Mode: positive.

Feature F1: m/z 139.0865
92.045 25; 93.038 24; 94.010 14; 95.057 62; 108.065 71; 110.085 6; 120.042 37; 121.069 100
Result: Tentative composition C7H11N2O+. This scan alone may not settle the call. Much of the strong signal is not assigned to this ion. tR 4.4 min.

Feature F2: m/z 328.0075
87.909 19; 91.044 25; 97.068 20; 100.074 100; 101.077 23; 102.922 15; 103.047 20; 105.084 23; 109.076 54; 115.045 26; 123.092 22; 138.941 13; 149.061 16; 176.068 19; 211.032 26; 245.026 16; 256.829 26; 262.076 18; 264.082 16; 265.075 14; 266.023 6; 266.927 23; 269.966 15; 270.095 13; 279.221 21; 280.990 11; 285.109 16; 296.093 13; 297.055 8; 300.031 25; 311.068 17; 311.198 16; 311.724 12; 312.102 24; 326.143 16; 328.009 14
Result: By mass alone: 123.092 C7H11N2+, 109.076 C6H9N2+. No confident formula. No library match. tR 3.9 min.

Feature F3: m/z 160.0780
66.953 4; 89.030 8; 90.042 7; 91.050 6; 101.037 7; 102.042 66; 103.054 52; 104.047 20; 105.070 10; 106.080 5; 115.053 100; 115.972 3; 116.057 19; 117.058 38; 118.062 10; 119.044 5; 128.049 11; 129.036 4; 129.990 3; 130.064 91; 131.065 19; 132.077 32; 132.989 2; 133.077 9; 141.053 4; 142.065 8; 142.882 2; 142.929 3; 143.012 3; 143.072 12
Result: C10H10NO+; most likely C10H9NO as [M+H]+. No structure assigned. Confidence 0.75. tR 3.5 min.
Annotated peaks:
  142.065: C10H8N+ (loss of H2O)
  130.064: C9H8N+ (loss of CH2O)
  128.049: C9H6N+ (loss of CH4O)
  115.053: C9H7+ (loss of CH3NO)
  105.070: C8H9+ (loss of C2HNO)
  103.054: C8H7+ (loss of C2H3NO)
  101.037: C8H5+ (loss of C2H5NO)

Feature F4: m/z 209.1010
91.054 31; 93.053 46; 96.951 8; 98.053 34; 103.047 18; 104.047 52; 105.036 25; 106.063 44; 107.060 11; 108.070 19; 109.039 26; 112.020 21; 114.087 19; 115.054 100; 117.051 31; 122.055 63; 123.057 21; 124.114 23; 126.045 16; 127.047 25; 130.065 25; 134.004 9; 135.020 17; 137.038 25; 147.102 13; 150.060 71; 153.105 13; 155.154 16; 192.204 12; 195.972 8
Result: By mass alone: 93.053 C3H9O3+. No confident formula. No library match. tR 3.0 min.

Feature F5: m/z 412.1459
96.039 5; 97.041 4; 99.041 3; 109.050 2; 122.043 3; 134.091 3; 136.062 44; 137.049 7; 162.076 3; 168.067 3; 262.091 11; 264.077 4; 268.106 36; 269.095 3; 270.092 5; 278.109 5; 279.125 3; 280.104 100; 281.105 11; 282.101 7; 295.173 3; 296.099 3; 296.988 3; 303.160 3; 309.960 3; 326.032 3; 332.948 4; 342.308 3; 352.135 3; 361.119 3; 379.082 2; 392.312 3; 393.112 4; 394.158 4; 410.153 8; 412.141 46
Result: C16H22N5O8+; most likely C16H21N5O8 as [M+H]+. No structure assigned. This scan alone may not settle the call. Confidence 0.86. tR 2.0 min.
Annotated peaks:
  412.141: C16H22N5O8+ precursor
  282.101: C7H16N5O7+
  280.104: C11H14N5O4+
  270.092: C7H16N3O8+
  268.106: C15H14N3O2+
  264.077: C15H10N3O2+
  136.062: C5H6N5+
Ranked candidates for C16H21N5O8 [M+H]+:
  O=C(O)CCCC(Nc1ncnc2c1ncn2C1OC(CO)C(O)C1O)C(=O)O (in silico) (0.13)
  CC1(C(=O)[O-])Nc2c3ncn(C4OC(CO)C(O)C4O)c3nc[n+]2C(C)(O)C1O (0.06)
  none of these (0.81)

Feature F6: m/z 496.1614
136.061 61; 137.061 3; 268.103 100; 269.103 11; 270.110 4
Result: Ranked ion formulas (unconfirmed): C26H26NO9+, score 0.21. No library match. tR 2.7 min.

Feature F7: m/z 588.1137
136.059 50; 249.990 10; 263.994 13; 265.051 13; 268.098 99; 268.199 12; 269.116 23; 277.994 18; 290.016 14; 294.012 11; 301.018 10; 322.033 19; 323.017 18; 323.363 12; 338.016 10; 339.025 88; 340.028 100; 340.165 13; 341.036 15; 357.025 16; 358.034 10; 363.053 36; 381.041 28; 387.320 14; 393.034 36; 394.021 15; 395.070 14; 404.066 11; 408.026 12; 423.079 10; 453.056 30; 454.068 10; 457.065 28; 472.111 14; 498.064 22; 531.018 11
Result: Ranked ion formulas (unconfirmed): C30H22NO12+, score 0.09. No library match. tR 2.6 min.

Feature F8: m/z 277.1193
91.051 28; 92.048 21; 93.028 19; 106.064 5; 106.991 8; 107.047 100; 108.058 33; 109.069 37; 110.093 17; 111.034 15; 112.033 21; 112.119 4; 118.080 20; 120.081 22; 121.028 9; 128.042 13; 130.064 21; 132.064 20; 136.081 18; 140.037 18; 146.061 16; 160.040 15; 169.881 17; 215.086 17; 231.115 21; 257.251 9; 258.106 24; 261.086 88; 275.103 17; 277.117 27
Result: Tentative composition C14H17N2O4+. Confidence 0.60. tR 4.2 min.
Annotated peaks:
  277.117: C14H17N2O4+ precursor
  261.086: C13H13N2O4+ (loss of CH4)
  160.040: C9H6NO2+
  146.061: C9H8NO+
  132.064: C5H10NO3+
  130.064: C9H8N+
  121.028: C7H5O2+
  120.081: C8H10N+
  107.047: C7H7O+
  106.064: C7H8N+
  92.048: C6H6N+
  91.051: C2H7N2O2+

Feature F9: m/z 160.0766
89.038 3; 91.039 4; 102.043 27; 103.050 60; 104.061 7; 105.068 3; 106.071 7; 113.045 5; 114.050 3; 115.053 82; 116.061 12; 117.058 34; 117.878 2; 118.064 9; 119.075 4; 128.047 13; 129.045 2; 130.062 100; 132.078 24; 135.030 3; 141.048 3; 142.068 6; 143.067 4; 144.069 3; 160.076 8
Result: C10H10NO+; most likely C10H9NO as [M+H]+. No structure assigned. tR 2.0 min.

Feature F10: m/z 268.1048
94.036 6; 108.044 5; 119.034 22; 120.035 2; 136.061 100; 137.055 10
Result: Likely Adenosine, Nc1ncnc2c1ncn2C1OC(CO)C(O)C1O (C10H13N5O4, [M+H]+). Confidence 0.76. tR 2.0 min.
Annotated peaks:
  137.055: C3H9N2O4+
  136.061: C5H6N5+ protonated adenine
  108.044: C6H6NO+
Ranked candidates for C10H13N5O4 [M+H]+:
  Adenosine, Nc1ncnc2c1ncn2C1OC(CO)C(O)C1O (0.76)
  none of these (0.24)

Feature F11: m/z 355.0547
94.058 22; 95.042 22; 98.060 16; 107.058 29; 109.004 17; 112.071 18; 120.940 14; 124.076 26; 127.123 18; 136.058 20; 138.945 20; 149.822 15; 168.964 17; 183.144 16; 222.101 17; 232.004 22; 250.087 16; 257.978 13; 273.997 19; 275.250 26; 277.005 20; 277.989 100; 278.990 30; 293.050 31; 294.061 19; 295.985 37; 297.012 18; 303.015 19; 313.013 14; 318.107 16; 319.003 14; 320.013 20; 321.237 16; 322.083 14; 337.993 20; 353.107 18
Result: Neutral losses: H2O + NH3 to 320.013, C6H6 to 277.005. By mass alone: 127.123 C7H15N2+. No confident formula. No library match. tR 3.1 min.

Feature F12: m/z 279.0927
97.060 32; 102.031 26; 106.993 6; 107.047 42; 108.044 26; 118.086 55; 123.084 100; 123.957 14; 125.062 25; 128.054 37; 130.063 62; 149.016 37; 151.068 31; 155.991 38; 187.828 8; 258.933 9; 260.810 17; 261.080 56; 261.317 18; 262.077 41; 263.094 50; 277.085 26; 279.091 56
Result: Neutral losses: H2O to 261.080. By mass alone: 118.086 C5H12NO2+. No confident formula. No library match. tR 3.8 min.

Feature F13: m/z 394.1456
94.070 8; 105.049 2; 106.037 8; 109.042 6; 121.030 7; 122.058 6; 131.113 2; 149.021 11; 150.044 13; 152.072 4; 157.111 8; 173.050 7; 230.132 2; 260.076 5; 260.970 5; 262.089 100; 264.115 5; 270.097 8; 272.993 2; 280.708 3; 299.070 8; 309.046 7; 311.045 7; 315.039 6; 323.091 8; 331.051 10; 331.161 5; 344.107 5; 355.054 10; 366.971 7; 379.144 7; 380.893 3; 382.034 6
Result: Ranked ion formulas (unconfirmed): C18H24N3O5S+, score 0.10. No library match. tR 3.1 min.

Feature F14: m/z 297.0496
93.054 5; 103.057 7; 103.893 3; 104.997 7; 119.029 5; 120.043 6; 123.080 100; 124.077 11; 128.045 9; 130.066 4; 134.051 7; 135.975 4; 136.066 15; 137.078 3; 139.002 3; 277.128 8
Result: By mass alone: 93.054 C3H9O3+. Ranked ion formulas (unconfirmed): C10H12F3N2O3S+, score 0.11. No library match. tR 4.0 min.

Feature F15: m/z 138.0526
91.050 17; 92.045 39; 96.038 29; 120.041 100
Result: Tentative composition C5H9NNaO2+. Confidence 0.83. tR 0.2 min.
Annotated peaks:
  120.041: C5H7NNaO+ (loss of H2O)
  92.045: C4H7NNa+ (loss of CH2O2)
Ranked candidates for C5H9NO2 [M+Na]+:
  4-oxopentanamide, CC(=O)CCC(N)=O (0.08)
  3-amino-4-hydroxypent-4-en-2-one, C=C(O)C(N)C(C)=O (0.04)
  none of these (0.88)

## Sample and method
Organism or sample type: Streptomyces
Mass spectrometer: micrOTOF-Q II
Study design: Marine bacteria isolated from Brazilian waters were grown in A1 liquid medium and extracted with ethyl acetate. The design compares different isolates against a medium-only control.
Preparation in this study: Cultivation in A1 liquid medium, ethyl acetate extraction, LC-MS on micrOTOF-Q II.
Sample metadata: medium: A1 liquid medium; strain: BRB-033; extract: ethyl acetate; method: micrOTOF-Q II; material: bacterial culture extract
Dataset: Marine Bacteria from Sao / Brazil
MassIVE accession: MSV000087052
